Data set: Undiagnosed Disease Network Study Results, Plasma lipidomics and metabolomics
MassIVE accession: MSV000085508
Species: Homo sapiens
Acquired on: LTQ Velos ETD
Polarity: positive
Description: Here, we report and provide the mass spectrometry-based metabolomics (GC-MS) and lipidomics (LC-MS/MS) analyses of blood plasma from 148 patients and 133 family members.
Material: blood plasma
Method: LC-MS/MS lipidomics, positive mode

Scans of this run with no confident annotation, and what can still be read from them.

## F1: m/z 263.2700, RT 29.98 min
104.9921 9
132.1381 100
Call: Best ion formula, uncertain: C14H35N2O2+.
Peak formulas, by exact mass: 132.1381 = C7H18NO+

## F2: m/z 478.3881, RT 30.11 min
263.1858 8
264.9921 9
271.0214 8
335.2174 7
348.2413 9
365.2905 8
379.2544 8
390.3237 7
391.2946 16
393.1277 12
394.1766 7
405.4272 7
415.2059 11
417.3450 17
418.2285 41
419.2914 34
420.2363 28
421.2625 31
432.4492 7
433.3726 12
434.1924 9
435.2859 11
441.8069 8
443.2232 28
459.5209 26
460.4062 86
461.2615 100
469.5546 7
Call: Best ion formula, uncertain: C29H52NO4+. A better scan would help confirm this.

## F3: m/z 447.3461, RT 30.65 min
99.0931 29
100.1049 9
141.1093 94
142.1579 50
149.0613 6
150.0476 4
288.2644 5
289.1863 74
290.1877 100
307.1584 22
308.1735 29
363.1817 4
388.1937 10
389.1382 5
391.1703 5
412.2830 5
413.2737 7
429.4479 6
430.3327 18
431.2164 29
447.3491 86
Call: Best ion formula, uncertain: C28H47O4+. Some main peaks are unassigned, so the spectrum may be mixed.

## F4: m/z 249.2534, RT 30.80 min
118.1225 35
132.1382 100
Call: Fragments with one fitting formula: 132.1382 C7H18NO+, 118.1225 C6H16NO+.

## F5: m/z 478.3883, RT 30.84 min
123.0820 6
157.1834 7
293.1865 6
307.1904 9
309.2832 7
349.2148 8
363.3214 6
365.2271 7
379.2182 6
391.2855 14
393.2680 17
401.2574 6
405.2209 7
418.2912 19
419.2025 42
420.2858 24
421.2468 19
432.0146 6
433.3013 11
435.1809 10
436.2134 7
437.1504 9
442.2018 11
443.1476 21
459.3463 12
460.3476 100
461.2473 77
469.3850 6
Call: Best ion formula, uncertain: C29H52NO4+.

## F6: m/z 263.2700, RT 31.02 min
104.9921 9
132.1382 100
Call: Best ion formula, uncertain: C14H35N2O2+.
Peak formulas, by exact mass: 132.1382 = C7H18NO+

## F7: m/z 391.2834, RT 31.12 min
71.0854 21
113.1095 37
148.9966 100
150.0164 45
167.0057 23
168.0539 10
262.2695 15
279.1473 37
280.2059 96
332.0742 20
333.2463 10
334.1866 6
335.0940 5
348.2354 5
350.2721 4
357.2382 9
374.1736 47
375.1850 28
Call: Best ion formula, uncertain: C24H39O4+. A better scan would help confirm this. Some main peaks are unassigned, so the spectrum may be mixed.

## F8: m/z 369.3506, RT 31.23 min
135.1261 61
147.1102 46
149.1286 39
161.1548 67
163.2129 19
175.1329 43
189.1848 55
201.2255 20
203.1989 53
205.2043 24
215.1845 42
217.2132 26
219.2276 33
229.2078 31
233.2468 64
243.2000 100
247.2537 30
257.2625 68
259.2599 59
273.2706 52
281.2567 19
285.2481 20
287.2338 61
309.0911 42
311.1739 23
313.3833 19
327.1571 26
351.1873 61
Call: Ion formula C27H45+; adduct and structure open. A better scan would help confirm this. Some main peaks are unassigned, so the spectrum may be mixed.

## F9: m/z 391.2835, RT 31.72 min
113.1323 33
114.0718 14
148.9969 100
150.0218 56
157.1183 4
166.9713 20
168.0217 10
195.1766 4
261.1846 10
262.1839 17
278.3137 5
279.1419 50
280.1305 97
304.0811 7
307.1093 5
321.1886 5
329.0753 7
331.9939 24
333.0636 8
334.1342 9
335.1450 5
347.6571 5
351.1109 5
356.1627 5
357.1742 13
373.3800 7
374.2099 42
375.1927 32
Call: Best ion formula, uncertain: C24H39O4+. Some main peaks are unassigned, so the spectrum may be mixed.

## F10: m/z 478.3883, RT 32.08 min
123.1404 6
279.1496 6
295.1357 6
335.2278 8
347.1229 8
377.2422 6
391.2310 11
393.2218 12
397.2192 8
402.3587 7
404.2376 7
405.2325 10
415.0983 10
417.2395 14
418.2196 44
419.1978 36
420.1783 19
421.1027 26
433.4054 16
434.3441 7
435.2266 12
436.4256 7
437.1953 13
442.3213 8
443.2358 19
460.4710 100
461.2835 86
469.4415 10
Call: Best ion formula, uncertain: C29H52NO4+.

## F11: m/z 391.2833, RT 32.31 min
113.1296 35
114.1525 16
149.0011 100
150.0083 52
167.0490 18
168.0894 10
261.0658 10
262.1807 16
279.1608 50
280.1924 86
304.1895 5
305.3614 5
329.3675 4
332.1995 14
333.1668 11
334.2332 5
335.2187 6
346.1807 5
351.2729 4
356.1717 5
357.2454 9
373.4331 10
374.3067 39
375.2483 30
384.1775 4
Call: Best ion formula, uncertain: C24H39O4+. Some main peaks are unassigned, so the spectrum may be mixed.

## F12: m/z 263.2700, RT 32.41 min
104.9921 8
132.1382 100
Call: Best ion formula, uncertain: C14H35N2O2+.
Peak formulas, by exact mass: 132.1382 = C7H18NO+

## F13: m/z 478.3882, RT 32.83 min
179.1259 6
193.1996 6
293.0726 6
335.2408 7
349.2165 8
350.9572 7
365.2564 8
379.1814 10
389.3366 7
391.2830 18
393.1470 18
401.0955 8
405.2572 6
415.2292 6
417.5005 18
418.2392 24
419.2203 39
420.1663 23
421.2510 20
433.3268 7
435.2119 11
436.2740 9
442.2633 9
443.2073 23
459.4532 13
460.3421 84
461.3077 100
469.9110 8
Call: Best ion formula, uncertain: C29H52NO4+.

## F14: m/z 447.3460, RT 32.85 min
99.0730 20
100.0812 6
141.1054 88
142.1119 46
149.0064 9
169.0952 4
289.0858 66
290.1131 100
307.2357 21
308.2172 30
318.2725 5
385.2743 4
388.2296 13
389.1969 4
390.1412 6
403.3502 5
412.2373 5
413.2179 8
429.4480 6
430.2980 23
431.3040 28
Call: Best ion formula, uncertain: C28H47O4+. A better scan would help confirm this. Some main peaks are unassigned, so the spectrum may be mixed.

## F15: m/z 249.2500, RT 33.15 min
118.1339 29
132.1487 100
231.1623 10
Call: Unassigned.

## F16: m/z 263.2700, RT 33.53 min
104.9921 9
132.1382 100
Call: Best ion formula, uncertain: C14H35N2O2+.
Peak formulas, by exact mass: 132.1382 = C7H18NO+

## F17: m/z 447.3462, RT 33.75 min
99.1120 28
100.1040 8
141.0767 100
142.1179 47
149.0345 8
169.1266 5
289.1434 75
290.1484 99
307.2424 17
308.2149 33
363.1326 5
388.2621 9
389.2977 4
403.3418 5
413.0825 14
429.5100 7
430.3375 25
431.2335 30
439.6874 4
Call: Best ion formula, uncertain: C28H47O4+. A better scan would help confirm this. Some main peaks are unassigned, so the spectrum may be mixed.

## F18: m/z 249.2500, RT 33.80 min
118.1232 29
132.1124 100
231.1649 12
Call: No annotation.

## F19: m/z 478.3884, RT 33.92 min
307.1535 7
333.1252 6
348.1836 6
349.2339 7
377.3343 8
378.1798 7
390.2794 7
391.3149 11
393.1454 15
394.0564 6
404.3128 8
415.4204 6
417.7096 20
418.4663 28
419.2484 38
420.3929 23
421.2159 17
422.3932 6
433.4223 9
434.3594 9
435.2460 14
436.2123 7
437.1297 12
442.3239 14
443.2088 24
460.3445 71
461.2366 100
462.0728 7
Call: Best ion formula, uncertain: C29H52NO4+. A better scan would help confirm this.
